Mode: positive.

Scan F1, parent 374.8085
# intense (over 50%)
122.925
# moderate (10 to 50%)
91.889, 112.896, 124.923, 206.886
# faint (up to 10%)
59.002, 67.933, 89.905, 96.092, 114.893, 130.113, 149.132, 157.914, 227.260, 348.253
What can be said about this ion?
Likely inorganic or metal-containing ion. Confidence 0.80. Observed at 0.6 min.

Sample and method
Acquired on: Q Exactive
Study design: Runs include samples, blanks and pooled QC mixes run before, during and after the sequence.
Project: Laboratory UC Berkeley Metabolomics
Accession: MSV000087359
